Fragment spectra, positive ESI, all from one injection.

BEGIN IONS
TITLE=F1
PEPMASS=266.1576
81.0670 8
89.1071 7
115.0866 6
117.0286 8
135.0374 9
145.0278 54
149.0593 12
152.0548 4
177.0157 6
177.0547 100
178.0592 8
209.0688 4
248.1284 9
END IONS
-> [M+H]+ of C14H20N2O3, probably Feruloylputrescine, COc1cc(C=CC(=O)NCCCCN)ccc1O. The selected precursor is its M+1 isotope peak. Elutes at 1.4 min.

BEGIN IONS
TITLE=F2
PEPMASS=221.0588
80.0513 2
107.0573 1
108.0675 6
115.0437 1
134.9943 1
140.9856 2
141.9581 1
157.9664 1
158.0606 1
168.0476 1
169.0646 2
185.0812 11 C10H9N4+
186.0886 28
186.2358 1
192.1196 2
217.0231 2
221.0584 100 C10H10ClN4+ (precursor)
END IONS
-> Likely formula C10H9ClN4 ([M+H]+, ion C10H10ClN4+). This scan alone may not settle the call. Elutes at 1.3 min.

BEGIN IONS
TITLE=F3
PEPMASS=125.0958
81.0617 22
84.9584 21
95.0844 21 C7H11+
102.9547 10
107.0861 48 C8H11+
125.0949 100 C8H13O+ (precursor)
END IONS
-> Likely formula C8H12O ([M+H]+, ion C8H13O+). Elutes at 1.7 min.

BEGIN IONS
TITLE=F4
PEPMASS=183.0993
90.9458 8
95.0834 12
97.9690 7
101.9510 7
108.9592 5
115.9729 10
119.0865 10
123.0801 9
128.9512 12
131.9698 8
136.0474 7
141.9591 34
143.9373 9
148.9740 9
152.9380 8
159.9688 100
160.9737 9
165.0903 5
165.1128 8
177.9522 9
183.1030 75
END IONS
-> Reads as inorganic or metal-containing ion. This scan alone may not settle the call. Elutes at 1.3 min.

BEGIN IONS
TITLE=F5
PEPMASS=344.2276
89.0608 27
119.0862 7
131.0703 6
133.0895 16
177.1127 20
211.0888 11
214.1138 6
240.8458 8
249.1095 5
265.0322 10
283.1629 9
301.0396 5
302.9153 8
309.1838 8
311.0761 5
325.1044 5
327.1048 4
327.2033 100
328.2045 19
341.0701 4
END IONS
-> Composition C14H34NO8+; not identified further. This scan alone may not settle the call. Elutes at 1.7 min.

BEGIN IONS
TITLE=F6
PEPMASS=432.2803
89.0586 53 C4H9O2+
133.0866 57 C6H13O3+
170.9790 13
177.1004 13
177.1205 20
221.1382 9 C10H21O5+
255.8467 6
265.1620 9
268.0195 8
271.0659 7
284.1764 4
327.2037 7
331.3278 14
386.0966 6
395.0395 7
399.0486 7
415.2548 100 C18H39O10+
416.2604 24
END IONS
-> [M+NH4]+ of C18H38O10, probably Nonaethylene glycol, OCCOCCOCCOCCOCCOCCOCCOCCOCCO. Elutes at 2.0 min.
Candidates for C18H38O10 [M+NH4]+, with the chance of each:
Nonaethylene glycol, OCCOCCOCCOCCOCCOCCOCCOCCOCCO (82%)
something else (18%)

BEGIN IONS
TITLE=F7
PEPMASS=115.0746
79.0578 12
90.9470 19
97.0648 76 C6H9O+
115.0739 100 C6H11O2+ (precursor)
END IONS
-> Likely formula C6H10O2 ([M+H]+, ion C6H11O2+). Elutes at 1.1 min.
Candidates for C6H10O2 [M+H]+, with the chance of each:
Gamma-Caprolactone, CCC1CCC(=O)O1 (11%)
something else (89%)

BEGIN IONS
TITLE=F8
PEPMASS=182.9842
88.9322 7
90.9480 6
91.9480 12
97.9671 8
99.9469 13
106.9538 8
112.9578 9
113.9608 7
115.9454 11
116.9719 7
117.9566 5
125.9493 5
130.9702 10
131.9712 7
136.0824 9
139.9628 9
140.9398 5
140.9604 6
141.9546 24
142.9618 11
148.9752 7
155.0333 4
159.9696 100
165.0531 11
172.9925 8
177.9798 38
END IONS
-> Reads as inorganic or metal-containing ion. This scan alone may not settle the call. Elutes at 0.4 min.

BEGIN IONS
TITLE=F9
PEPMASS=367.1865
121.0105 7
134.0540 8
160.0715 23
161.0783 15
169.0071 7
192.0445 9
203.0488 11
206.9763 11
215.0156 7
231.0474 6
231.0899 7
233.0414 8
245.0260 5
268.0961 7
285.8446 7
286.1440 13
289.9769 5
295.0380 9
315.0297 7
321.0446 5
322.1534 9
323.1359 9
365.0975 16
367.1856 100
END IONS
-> Composition C18H27N2O6+; not identified further. This scan alone may not settle the call. Elutes at 0.4 min.

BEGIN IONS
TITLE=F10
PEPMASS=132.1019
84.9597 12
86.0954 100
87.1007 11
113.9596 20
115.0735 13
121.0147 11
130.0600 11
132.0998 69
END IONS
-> Losses from the precursor: CH2O2 to 86.0954. Ranked ion formulas (unconfirmed): C6H14NO2+ 0.50. Top candidate: [M+H]+ of C6H13NO2. Elutes at 0.5 min.

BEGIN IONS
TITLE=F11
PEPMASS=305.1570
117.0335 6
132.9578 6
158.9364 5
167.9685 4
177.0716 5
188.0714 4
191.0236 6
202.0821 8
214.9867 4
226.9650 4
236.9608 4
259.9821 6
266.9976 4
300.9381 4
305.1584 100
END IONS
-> Composition C12H26NaO7+; not identified further. This ion alone may not settle the call. Elutes at 1.5 min.

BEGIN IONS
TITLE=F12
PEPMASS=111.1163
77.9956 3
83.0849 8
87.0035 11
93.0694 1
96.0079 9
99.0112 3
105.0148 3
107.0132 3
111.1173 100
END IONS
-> Ion formula probably C8H15+. This scan alone may not settle the call. Elutes at 1.8 min.

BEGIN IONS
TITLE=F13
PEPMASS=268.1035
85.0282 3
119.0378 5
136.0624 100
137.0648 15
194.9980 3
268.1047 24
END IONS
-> Tentatively Adenosine, Nc1ncnc2c1ncn2C1OC(CO)C(O)C1O or a related isomer (C10H13N5O4, [M+H]+). This scan alone may not settle the call. Elutes at 0.5 min.
Candidates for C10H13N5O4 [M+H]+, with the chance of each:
Adenosine, Nc1ncnc2c1ncn2C1OC(CO)C(O)C1O (30%)
something else (70%)

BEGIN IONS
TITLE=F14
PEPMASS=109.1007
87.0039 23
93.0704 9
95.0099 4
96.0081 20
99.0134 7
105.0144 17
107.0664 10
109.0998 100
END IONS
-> Ion formula probably C8H13+. This scan alone may not settle the call. Elutes at 2.0 min.

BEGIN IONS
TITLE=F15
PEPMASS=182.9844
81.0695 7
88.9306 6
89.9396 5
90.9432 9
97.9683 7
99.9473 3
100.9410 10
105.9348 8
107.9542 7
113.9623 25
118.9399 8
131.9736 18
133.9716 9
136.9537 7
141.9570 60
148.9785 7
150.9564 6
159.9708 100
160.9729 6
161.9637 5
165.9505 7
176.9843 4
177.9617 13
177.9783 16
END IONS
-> Reads as inorganic or metal-containing ion. Elutes at 0.9 min.

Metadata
Organism or sample type: Citrus sinensis
MS platform: maXis 4G
Sample: extract: ethanol; strain: Valencia orange; material: leaf
Study: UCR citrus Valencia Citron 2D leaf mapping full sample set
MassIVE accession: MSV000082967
